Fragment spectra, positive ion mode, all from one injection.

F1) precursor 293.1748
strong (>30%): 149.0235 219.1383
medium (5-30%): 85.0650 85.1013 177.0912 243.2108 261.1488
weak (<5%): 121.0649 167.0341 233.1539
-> C17H25O4+; most likely C17H24O4 as [M+H]+. No structure assigned. A better scan would help confirm this. RT = 10.3 min.
Assigned peaks: 85.0650 C5H9O+; 85.1013 C6H13+; 121.0649 C8H9O+; 149.0235 C8H5O3+; 167.0341 C8H7O4+; 177.0912 C11H13O2+; 219.1383 C14H19O2+ (C3H6O2 lost); 261.1488 C16H21O3+ (CH4O lost)

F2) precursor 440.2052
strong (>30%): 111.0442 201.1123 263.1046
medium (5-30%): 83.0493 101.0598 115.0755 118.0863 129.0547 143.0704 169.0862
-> Best ion formula, uncertain: C19H35ClNO8+. RT = 10.0 min.
Assigned peaks: 83.0493 C5H7O+; 101.0598 C5H9O2+; 111.0442 C6H7O2+; 115.0755 C6H11O2+; 129.0547 C6H9O3+; 143.0704 C7H11O3+; 169.0862 C9H13O3+; 201.1123 C10H17O4+; 263.1046 C12H20ClO4+

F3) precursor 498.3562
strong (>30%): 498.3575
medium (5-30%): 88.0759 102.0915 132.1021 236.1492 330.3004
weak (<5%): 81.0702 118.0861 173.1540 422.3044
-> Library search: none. Ranked ion formulas (unconfirmed): C24H53NO7P+ (90% of fragment height). Small ions: 173.1540 C10H21O2+, 132.1021 C6H14NO2+, 118.0861 C5H12NO2+, 102.0915 C5H12NO+, 88.0759 C4H10NO+, 81.0702 C6H9+. RT = 10.3 min

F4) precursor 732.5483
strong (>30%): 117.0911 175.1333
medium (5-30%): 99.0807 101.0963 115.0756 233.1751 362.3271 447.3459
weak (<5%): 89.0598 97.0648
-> [M+NH4]+ of C36H74O13; best candidate, uncertain: PPG (12), CC(O)COC(C)COC(C)COC(C)COC(C)COC(C)COC(C)COC(C)COC(C)COC(C)COC(C)COC(C)CO. Likely class: Organooxygen compounds. RT = 9.9 min.
Assigned peaks: 99.0807 C6H11O+; 101.0963 C6H13O+; 115.0756 C6H11O2+; 117.0911 C6H13O2+; 175.1333 C9H19O3+; 233.1751 C12H25O4+; 362.3271 C20H44NO4+
Ranked candidates for C36H74O13 [M+NH4]+: PPG (12), CC(O)COC(C)COC(C)COC(C)COC(C)COC(C)COC(C)COC(C)COC(C)COC(C)COC(C)COC(C)CO, p=68%; OCCCOCCCOCCCOCCCOCCCOCCCOCCCOCCCOCCCOCCCOCCCOCCCO, p=5%; not listed, p=27%

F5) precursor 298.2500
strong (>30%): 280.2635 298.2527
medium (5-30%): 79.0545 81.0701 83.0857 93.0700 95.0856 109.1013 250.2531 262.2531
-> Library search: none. No confident formula. Small ions: 109.1013 C8H13+, 95.0856 C7H11+, 93.0700 C7H9+, 83.0857 C6H11+, 81.0701 C6H9+, 79.0545 C6H7+. RT = 9.7 min

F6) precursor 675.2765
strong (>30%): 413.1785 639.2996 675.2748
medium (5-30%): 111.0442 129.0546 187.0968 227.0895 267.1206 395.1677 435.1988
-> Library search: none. No confident formula. Neutral losses: HCl to 639.2996. Small ions: 129.0546 C6H9O3+, 111.0442 C6H7O2+. RT = 10.1 min

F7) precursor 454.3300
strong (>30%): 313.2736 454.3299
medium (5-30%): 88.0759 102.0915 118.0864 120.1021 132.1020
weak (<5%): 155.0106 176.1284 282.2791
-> A weak lead: LPC O-14:0, C22H48NO6P, [M+H]+. This spectrum alone may not be enough to confirm it. RT = 10.2 min.
Assigned peaks: 88.0759 C4H10NO+; 102.0915 C5H12NO+; 118.0864 C5H12NO2+; 120.1021 C5H14NO2+; 132.1020 C6H14NO2+; 155.0106 C3H8O5P+; 176.1284 C8H18NO3+; 282.2791 C18H36NO+; 313.2736 C19H37O3+; 454.3299 precursor

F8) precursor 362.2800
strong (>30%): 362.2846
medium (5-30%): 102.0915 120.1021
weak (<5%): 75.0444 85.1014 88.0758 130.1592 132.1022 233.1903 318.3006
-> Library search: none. Ranked ion formulas (unconfirmed): C21H36N3O2+ (89% of fragment height). Top candidate: [M+H]+ of C21H35N3O2. If C21H36N3O2+: assigned ions: 233.1903 C16H25O+, 132.1022 C6H14NO2+, 130.1592 C8H20N+, 120.1021 C5H14NO2+, 102.0915 C5H12NO+, 88.0758 C4H10NO+, 85.1014 C6H13+, 75.0444 C3H7O2+. RT = 10.0 min

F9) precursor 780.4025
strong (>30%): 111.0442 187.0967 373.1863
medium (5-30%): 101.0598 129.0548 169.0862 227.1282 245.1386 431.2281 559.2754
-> C36H62NO17+; most likely C36H58O17 as [M+NH4]+. No structure assigned. RT = 9.6 min.
Assigned peaks: 101.0598 C5H9O2+; 111.0442 C6H7O2+; 129.0548 C6H9O3+; 169.0862 C9H13O3+; 187.0967 C9H15O4+; 227.1282 C12H19O4+; 245.1386 C12H21O5+; 373.1863 C18H29O8+; 431.2281 C21H35O9+; 559.2754 C27H43O12+

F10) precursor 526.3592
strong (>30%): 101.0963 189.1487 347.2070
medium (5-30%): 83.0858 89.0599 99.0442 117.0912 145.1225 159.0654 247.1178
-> [M+NH4]+ of C25H48O10; a weak lead is bis[2-[2-(2-butoxyethoxy)ethoxy]ethyl] pentanedioate, CCCCOCCOCCOCCOC(=O)CCCC(=O)OCCOCCOCCOCCCC or something close to it. RT = 10.1 min.
Assigned peaks: 83.0858 C6H11+; 89.0599 C4H9O2+; 99.0442 C5H7O2+; 101.0963 C6H13O+; 117.0912 C6H13O2+; 145.1225 C8H17O2+; 159.0654 C7H11O4+; 189.1487 C10H21O3+; 247.1178 C11H19O6+
Ranked candidates for C25H48O10 [M+NH4]+: bis[2-[2-(2-butoxyethoxy)ethoxy]ethyl] pentanedioate, CCCCOCCOCCOCCOC(=O)CCCC(=O)OCCOCCOCCOCCCC, p=18%; not listed, p=82%

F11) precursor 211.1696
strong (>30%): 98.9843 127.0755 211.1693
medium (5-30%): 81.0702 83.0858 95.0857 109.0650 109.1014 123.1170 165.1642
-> C13H23O2+; most likely C13H22O2 as [M+H]+. No structure assigned. RT = 10.2 min.
Assigned peaks: 81.0702 C6H9+; 83.0858 C6H11+; 95.0857 C7H11+; 109.0650 C7H9O+; 109.1014 C8H13+; 123.1170 C9H15+ (C4H8O2 lost); 127.0755 C7H11O2+ (C6H12 lost); 165.1642 C12H21+ (CH2O2 lost); 211.1693 precursor

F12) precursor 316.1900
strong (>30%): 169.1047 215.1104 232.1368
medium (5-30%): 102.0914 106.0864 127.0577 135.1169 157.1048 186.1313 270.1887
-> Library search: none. No confident formula. Small ions: 135.1169 C10H15+, 106.0864 C4H12NO2+, 102.0914 C5H12NO+. RT = 9.9 min

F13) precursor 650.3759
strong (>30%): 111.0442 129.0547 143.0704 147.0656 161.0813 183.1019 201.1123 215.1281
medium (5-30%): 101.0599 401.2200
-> C31H56NO13+; most likely C31H52O13 as [M+NH4]+. No structure assigned. RT = 9.9 min.
Assigned peaks: 101.0599 C5H9O2+; 111.0442 C6H7O2+; 129.0547 C6H9O3+; 143.0704 C7H11O3+; 147.0656 C6H11O4+; 161.0813 C7H13O4+; 183.1019 C10H15O3+; 201.1123 C10H17O4+; 215.1281 C11H19O4+

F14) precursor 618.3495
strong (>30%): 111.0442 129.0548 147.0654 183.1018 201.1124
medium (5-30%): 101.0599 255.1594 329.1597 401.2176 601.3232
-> Likely (AA-BD)3 cyclic, O=C1CCCCC(=O)OCCCCOC(=O)CCCCC(=O)OCCCCOC(=O)CCCCC(=O)OCCCCO1 (C30H48O12, [M+NH4]+). Likely class: Carboxylic acids and derivatives. RT = 10.2 min.
Assigned peaks: 101.0599 C5H9O2+; 111.0442 C6H7O2+; 129.0548 C6H9O3+; 147.0654 C6H11O4+; 183.1018 C10H15O3+; 201.1124 C10H17O4+; 255.1594 C14H23O4+; 329.1597 C16H25O7+; 401.2176 C20H33O8+; 601.3232 C30H49O12+ (NH3 lost)
Ranked candidates for C30H48O12 [M+NH4]+: (AA-BD)3 cyclic, O=C1CCCCC(=O)OCCCCOC(=O)CCCCC(=O)OCCCCOC(=O)CCCCC(=O)OCCCCO1, p=82%; not listed, p=18%

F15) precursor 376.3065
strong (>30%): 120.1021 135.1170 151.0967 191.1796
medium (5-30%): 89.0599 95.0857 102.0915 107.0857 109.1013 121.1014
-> Best ion formula, uncertain: C20H42NO5+. RT = 9.7 min.
Assigned peaks: 95.0857 C7H11+; 107.0857 C8H11+; 109.1013 C8H13+; 121.1014 C9H13+; 135.1170 C10H15+; 151.0967 C6H15O4+; 191.1796 C14H23+

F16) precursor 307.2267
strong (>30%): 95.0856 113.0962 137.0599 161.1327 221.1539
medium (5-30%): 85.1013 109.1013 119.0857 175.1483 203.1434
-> Best ion formula, uncertain: C19H31O3+. RT = 9.9 min.
Assigned peaks: 85.1013 C6H13+; 95.0856 C7H11+; 109.1013 C8H13+; 113.0962 C7H13O+; 119.0857 C9H11+; 137.0599 C8H9O2+; 161.1327 C12H17+; 175.1483 C13H19+; 203.1434 C14H19O+; 221.1539 C14H21O2+ (C5H10O lost)

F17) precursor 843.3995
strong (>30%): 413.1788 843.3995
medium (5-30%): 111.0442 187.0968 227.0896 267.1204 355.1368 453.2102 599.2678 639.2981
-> Best ion formula, uncertain: C39H64NaO18+. RT = 9.8 min.
Assigned peaks: 111.0442 C6H7O2+; 187.0968 C9H15O4+; 227.0896 C9H16NaO5+; 267.1204 C12H20NaO5+; 355.1368 C15H24NaO8+; 413.1788 C18H30NaO9+; 453.2102 C21H34NaO9+; 599.2678 C27H44NaO13+; 639.2981 C30H48NaO13+; 843.3995 precursor

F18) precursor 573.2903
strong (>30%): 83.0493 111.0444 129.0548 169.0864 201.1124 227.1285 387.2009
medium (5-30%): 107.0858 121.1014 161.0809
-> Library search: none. Ranked ion formulas (unconfirmed): C28H45O12+ (100% of fragment height). Small ions: 169.0864 C9H13O3+, 161.0809 C7H13O4+, 129.0548 C6H9O3+, 121.1014 C9H13+, 111.0444 C6H7O2+, 107.0858 C8H11+, 83.0493 C5H7O+. RT = 9.7 min

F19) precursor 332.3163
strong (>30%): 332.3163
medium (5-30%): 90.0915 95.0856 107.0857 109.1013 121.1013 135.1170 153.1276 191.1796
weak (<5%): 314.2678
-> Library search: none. Ranked ion formulas (unconfirmed): C19H42NO3+ (83% of fragment height). If C19H42NO3+: assigned ions: 153.1276 C10H17O+, 135.1170 C10H15+, 121.1013 C9H13+, 109.1013 C8H13+, 107.0857 C8H11+, 95.0856 C7H11+, 90.0915 C4H12NO+. RT = 9.6 min

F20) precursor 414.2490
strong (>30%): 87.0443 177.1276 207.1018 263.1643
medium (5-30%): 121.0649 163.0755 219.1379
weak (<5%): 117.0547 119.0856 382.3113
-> C21H36NO7+; most likely C21H32O7 as [M+NH4]+. No structure assigned. Likely class: Benzene and substituted derivatives. RT = 9.8 min.
Assigned peaks: 87.0443 C4H7O2+; 117.0547 C5H9O3+; 121.0649 C8H9O+; 163.0755 C10H11O2+; 177.1276 C12H17O+; 207.1018 C12H15O3+; 219.1379 C14H19O2+; 263.1643 C16H23O3+

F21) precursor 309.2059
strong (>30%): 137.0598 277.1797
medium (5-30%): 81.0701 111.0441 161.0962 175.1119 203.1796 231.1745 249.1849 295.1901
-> C18H29O4+; most likely C18H28O4 as [M+H]+. No structure assigned. RT = 10.0 min.
Assigned peaks: 81.0701 C6H9+; 111.0441 C6H7O2+; 137.0598 C8H9O2+; 161.0962 C11H13O+; 175.1119 C12H15O+; 203.1796 C15H23+; 231.1745 C16H23O+ (C2H6O3 lost); 249.1849 C16H25O2+ (C2H4O2 lost); 277.1797 C17H25O3+ (CH4O lost); 295.1901 C17H27O4+ (CH2 lost)

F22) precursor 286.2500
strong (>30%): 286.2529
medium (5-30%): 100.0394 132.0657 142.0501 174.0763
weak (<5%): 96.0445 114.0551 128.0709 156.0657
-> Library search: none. No confident formula. Small ions: 114.0551 C5H8NO2+, 100.0394 C4H6NO2+. RT = 9.7 min

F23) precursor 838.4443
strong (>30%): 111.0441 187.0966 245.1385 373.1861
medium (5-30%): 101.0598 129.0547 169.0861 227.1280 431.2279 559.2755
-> C39H68NO18+; most likely C39H64O18 as [M+NH4]+. No structure assigned. RT = 9.8 min.
Assigned peaks: 101.0598 C5H9O2+; 111.0441 C6H7O2+; 129.0547 C6H9O3+; 169.0861 C9H13O3+; 187.0966 C9H15O4+; 227.1280 C12H19O4+; 245.1385 C12H21O5+; 373.1861 C18H29O8+; 431.2279 C21H35O9+; 559.2755 C27H43O12+

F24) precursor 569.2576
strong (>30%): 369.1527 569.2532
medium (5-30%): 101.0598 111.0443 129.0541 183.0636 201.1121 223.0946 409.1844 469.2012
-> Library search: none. No confident formula. Small ions: 111.0443 C6H7O2+, 101.0598 C5H9O2+. RT = 10.0 min

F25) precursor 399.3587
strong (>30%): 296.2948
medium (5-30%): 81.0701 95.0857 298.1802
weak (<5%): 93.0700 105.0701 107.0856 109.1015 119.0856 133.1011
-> Likely pendecamaine, CCCCCCCCCCCCCCCC(=O)NCCC[N+](C)(C)CC(=O)[O-] or a close isomer (C23H46N2O3, [M+H]+). A better scan would help confirm this. RT = 10.2 min.
Assigned peaks: 81.0701 C6H9+; 95.0857 C7H11+; 107.0856 C8H11+; 109.1015 C8H13+; 296.2948 C19H38NO+
Ranked candidates for C23H46N2O3 [M+H]+: pendecamaine, CCCCCCCCCCCCCCCC(=O)NCCC[N+](C)(C)CC(=O)[O-], p=79%; not listed, p=21%

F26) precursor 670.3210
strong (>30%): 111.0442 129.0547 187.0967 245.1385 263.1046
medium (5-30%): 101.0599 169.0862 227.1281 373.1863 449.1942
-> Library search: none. Ranked ion formulas (unconfirmed): C29H53NO14P+ (100% of fragment height); C34H49NNaO11+ (100% of fragment height). Small ions: 169.0862 C9H13O3+, 129.0547 C6H9O3+, 111.0442 C6H7O2+, 101.0599 C5H9O2+. RT = 10.1 min

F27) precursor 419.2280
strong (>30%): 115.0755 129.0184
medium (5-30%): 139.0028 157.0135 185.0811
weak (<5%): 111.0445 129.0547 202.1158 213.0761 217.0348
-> [M+H]+ of C20H34O9; a weak lead is CCCCOC(=O)COC(=O)CC(O)(CC(=O)OCCCC)C(=O)OCCCC or something close to it. RT = 10.0 min.
Assigned peaks: 115.0755 C6H11O2+; 129.0184 C5H5O4+; 157.0135 C6H5O5+; 185.0811 C9H13O4+

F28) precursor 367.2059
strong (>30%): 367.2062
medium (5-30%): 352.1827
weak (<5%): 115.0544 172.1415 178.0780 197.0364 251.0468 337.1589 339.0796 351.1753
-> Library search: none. No confident formula. Small ions: 115.0544 C9H7+. RT = 9.8 min

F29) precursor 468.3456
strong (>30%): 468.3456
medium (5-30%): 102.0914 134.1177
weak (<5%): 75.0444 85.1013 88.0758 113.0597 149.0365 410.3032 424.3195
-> Best ion formula, uncertain: C23H51NO6P+. RT = 10.2 min.
Assigned peaks: 75.0444 C3H7O2+; 85.1013 C6H13+; 88.0758 C4H10NO+; 102.0914 C5H12NO+; 113.0597 C6H9O2+; 134.1177 C6H16NO2+; 149.0365 C5H10O3P+; 410.3032 C20H45NO5P+ (C3H6O lost); 424.3195 C21H47NO5P+ (C2H4O lost); 468.3456 precursor

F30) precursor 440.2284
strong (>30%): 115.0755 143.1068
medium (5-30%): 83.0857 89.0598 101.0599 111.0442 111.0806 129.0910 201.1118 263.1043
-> Best ion formula, uncertain: C22H34NO8+. Another ion of the same compound would help confirm this. RT = 10.1 min.
Assigned peaks: 83.0857 C6H11+; 89.0598 C4H9O2+; 101.0599 C5H9O2+; 111.0442 C6H7O2+; 111.0806 C7H11O+; 115.0755 C6H11O2+; 129.0910 C7H13O2+; 143.1068 C8H15O2+; 201.1118 C10H17O4+

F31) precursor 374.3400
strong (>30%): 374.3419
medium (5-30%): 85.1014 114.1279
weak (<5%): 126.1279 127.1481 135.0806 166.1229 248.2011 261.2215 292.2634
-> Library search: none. No confident formula. Small ions: 166.1229 C10H16NO+, 135.0806 C9H11O+, 127.1481 C9H19+, 126.1279 C8H16N+, 114.1279 C7H16N+, 85.1014 C6H13+. RT = 10.0 min

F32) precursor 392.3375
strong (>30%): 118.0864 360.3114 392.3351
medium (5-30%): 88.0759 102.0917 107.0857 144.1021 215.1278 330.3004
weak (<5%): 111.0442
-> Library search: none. Ranked ion formulas (unconfirmed): C21H46NO5+ (93% of fragment height). If C21H46NO5+: assigned ions: 360.3114 C20H42NO4+, 330.3004 C19H40NO3+, 215.1278 C11H19O4+, 111.0442 C6H7O2+, 107.0857 C8H11+. Neutral losses: CH4O to 360.3114. RT = 9.8 min

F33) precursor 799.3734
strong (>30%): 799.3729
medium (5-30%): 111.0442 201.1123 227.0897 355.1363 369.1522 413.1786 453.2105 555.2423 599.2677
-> C37H60NaO17+; most likely C37H60O17 as [M+Na]+. No structure assigned. RT = 10.1 min.
Assigned peaks: 111.0442 C6H7O2+; 201.1123 C10H17O4+; 227.0897 C9H16NaO5+; 355.1363 C15H24NaO8+; 369.1522 C16H26NaO8+; 413.1786 C18H30NaO9+; 453.2105 C21H34NaO9+; 555.2423 C25H40NaO12+; 599.2677 C27H44NaO13+; 799.3729 precursor

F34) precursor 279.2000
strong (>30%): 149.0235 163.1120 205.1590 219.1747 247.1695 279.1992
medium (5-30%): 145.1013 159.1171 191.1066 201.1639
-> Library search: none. No confident formula. RT = 10.2 min

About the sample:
Source given for the study: environmental samples
Acquired on: Q Exactive
Setting: coral reef, Moorea
Material: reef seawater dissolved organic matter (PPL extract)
Extract: solid-phase extraction (PPL)
Study: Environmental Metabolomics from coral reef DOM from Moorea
